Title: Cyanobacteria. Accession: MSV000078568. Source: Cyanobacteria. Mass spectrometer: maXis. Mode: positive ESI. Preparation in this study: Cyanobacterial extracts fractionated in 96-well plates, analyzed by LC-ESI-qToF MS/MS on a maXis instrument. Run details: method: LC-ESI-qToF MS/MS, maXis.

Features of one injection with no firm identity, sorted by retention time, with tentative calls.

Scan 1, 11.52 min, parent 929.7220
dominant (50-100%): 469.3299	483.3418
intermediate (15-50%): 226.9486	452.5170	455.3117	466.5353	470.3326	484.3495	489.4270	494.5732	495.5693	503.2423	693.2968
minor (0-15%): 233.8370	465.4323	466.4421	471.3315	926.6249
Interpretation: Tentative composition C48H101N2O14+. Another ion of the same compound would help confirm this. Confidence 0.70.
Fragment ions: 484.3495 C23H50NO9+ | 466.5353 C32H68N+ | 466.4421 C33H56N+ | 465.4323 C30H57O3+ | 452.5170 C31H66N+

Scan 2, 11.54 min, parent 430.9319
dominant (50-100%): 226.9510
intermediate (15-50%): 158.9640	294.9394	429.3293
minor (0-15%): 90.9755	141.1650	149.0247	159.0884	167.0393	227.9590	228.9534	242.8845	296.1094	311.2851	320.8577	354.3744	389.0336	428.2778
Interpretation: Reads as inorganic or metal-containing ion. A better scan would help confirm this. Confidence 0.65.

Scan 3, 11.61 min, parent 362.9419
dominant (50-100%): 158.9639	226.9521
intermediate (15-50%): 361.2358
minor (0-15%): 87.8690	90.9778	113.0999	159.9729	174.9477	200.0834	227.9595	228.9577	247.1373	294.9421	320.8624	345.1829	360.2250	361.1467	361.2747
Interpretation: Reads as inorganic or metal-containing ion. Confidence 0.80.

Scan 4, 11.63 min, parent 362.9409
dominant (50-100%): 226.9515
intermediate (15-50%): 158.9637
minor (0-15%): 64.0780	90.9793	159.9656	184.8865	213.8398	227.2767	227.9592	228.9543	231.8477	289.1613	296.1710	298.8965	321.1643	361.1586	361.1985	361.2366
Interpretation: Reads as inorganic or metal-containing ion. Confidence 0.80.

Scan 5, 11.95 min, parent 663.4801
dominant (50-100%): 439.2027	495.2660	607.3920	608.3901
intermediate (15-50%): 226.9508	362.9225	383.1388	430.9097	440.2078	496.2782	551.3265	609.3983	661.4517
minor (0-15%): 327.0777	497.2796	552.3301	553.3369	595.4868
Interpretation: Tentative composition C37H68NaO8+. This spectrum alone may not be enough to confirm it. Much of the strong signal is not assigned to this ion.

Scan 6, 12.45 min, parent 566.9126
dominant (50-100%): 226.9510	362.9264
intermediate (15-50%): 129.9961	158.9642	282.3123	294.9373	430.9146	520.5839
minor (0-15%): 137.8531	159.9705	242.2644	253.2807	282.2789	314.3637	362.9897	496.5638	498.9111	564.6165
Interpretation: Reads as inorganic or metal-containing ion. A better scan would help confirm this. Confidence 0.72.
